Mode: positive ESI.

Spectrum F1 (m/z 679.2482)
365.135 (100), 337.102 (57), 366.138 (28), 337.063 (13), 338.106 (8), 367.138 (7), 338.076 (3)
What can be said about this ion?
Tentative formulas, best first: C40H39O10+ (score 0.13, explains 92%). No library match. Retention time: 1.6 min.

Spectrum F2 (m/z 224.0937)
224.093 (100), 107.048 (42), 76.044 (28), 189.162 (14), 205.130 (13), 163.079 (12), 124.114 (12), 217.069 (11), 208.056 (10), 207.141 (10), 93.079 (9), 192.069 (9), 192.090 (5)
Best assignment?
Losses from the precursor: CH4O to 192.069. Formula: undetermined. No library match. Retention time: 1.6 min.

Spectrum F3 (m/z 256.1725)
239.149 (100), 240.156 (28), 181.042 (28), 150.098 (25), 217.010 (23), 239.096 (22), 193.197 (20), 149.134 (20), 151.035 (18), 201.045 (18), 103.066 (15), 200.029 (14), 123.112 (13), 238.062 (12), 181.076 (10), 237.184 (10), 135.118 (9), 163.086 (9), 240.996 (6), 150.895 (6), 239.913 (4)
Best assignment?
Losses from the precursor: NH3 to 239.149. By mass alone: 149.134 C11H17+, 135.118 C10H15+. Tentative formulas, best first: C14H26NOS+ (score 0.50, explains 32%). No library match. Retention time: 1.8 min.

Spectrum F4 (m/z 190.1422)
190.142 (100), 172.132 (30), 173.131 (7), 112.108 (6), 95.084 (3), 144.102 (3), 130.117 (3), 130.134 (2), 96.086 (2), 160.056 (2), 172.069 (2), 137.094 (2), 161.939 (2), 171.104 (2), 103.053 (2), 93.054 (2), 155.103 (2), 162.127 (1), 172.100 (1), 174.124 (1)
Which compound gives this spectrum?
Tentative composition C9H20NO3+. Retention time: 2.0 min.
Annotated peaks: 93.054 C3H9O3+ (loss of C6H11N); 95.084 C7H11+ (loss of C2H9NO3); 103.053 C8H7+ (loss of CH13NO3); 144.102 C7H14NO2+ (loss of C2H6O); 172.132 C9H18NO2+ (loss of H2O); 190.142 C9H20NO3+ (precursor)

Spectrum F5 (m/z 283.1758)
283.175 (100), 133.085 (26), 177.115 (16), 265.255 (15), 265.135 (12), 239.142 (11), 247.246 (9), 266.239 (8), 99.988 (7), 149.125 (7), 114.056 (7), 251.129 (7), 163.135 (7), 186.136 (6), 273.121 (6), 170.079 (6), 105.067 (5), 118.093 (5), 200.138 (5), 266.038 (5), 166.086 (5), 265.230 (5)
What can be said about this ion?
Tentative composition C12H27O7+. A better scan would help confirm this. Retention time: 2.1 min.

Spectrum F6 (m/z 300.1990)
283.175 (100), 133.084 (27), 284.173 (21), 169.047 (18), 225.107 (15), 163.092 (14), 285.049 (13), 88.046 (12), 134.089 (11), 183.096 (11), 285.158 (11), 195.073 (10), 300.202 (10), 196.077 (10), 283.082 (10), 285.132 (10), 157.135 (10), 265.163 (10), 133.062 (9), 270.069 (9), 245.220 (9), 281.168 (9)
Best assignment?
Tentative composition C12H30NO7+. A better scan would help confirm this. Retention time: 2.1 min.

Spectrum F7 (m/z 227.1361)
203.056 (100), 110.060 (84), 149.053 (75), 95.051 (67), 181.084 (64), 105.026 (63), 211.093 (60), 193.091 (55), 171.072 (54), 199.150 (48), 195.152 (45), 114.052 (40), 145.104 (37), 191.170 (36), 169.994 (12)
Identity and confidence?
Losses from the precursor: C4H8 to 171.072. Formula: undetermined. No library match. Retention time: 2.1 min.

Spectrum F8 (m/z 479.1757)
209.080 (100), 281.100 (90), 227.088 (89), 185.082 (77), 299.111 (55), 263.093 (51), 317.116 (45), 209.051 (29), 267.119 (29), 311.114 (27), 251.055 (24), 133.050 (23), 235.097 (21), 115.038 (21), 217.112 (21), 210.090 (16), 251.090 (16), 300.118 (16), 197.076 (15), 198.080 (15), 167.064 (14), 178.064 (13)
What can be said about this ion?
[M+H]+ of C20H30O13; a weak lead is Kelampayoside A, COc1cc(OC2OC(COC3OCC(O)(CO)C3O)C(O)C(O)C2O)cc(OC)c1OC or something close to it. Retention time: 2.2 min.
Possible structures for C20H30O13 [M+H]+ (probability): Kelampayoside A, COc1cc(OC2OC(COC3OCC(O)(CO)C3O)C(O)C(O)C2O)cc(OC)c1OC (11%); COc1cc(OC2OC(COC3OCC(O)C(O)C3O)C(O)C(O)C2O)cc(OC)c1OC (7%); COc1cc(OC2OC(COC3OC(CO)C(O)C3O)C(O)C(O)C2O)cc(OC)c1OC (4%); none of these (78%)
Annotated peaks: 115.038 C5H7O3+; 133.050 C5H9O4+; 185.082 C9H13O4+; 209.080 C11H13O4+; 227.088 C18H11+; 235.097 C13H15O4+; 251.055 C12H11O6+; 251.090 C13H15O5+; 263.093 C14H15O5+; 281.100 C14H17O6+; 299.111 C14H19O7+; 311.114 C15H19O7+

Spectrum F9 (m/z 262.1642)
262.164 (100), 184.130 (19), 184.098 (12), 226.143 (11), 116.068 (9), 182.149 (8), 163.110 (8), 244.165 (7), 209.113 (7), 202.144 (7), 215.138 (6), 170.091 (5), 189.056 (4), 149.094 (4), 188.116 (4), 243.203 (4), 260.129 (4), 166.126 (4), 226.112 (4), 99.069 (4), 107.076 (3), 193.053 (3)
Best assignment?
Losses from the precursor: 2 H2O to 226.143, C2H4O2 to 202.144. Formula: undetermined. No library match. Retention time: 2.2 min.

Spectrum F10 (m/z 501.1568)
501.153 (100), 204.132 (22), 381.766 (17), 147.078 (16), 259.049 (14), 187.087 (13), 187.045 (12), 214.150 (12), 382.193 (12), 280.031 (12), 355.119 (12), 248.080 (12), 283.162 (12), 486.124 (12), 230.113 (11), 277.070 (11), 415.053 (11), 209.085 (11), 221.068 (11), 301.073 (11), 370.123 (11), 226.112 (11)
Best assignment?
Tentative composition C20H30NaO13+. Another ion of the same compound would help confirm this. Retention time: 2.3 min.

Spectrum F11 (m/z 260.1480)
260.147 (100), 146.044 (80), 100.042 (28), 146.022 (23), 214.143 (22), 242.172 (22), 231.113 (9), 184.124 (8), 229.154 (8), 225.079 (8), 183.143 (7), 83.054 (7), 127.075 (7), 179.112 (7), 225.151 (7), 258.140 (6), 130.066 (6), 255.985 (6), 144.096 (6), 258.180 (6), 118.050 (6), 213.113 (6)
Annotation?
Losses from the precursor: CH2O2 to 214.143. Formula: undetermined. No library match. Retention time: 2.3 min.

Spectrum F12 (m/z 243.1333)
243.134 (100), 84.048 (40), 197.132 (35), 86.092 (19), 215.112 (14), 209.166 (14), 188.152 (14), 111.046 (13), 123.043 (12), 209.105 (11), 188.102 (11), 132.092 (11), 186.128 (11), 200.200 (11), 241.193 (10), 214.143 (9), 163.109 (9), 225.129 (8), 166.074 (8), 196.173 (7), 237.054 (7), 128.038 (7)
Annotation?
By mass alone: 111.046 C6H7O2+. Formula: undetermined. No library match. Retention time: 2.3 min.

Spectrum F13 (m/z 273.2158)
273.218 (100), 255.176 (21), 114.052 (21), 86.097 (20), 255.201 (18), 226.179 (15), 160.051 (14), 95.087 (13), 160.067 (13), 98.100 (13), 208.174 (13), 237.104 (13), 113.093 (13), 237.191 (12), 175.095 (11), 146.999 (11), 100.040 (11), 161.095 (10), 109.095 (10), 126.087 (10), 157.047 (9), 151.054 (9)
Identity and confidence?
By mass alone: 100.040 C4H6NO2+, 95.087 C7H11+, 86.097 C5H12N+. Commonly read as 86.097 (leucine or isoleucine immonium), though other structures fit. Formula: undetermined. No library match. Retention time: 2.4 min.

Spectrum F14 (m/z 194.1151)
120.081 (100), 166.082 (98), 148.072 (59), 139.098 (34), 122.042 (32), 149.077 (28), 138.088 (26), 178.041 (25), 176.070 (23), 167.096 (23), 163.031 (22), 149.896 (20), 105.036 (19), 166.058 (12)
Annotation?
Tentative composition C11H16NO2+. A better scan would help confirm this. Retention time: 2.5 min.

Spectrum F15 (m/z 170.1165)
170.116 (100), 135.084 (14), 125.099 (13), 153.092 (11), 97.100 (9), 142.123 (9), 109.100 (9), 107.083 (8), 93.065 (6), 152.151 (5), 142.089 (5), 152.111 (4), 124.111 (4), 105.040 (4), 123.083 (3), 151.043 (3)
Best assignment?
The ion is C9H16NO2+. A better scan would help confirm this. Retention time: 2.5 min.

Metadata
Source given for the study: environmental samples
Acquired on: maXis
Study design: Soil swabs were collected near human cadavers placed outdoors at three facilities across four seasons to follow metabolite changes during decomposition. Blank swabs and solvent blanks were included.
Setting: semi-arid steppe facility
Method: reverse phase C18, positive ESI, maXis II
Treatment: cadaver decomposition
Material: soil swab near human cadaver
Project: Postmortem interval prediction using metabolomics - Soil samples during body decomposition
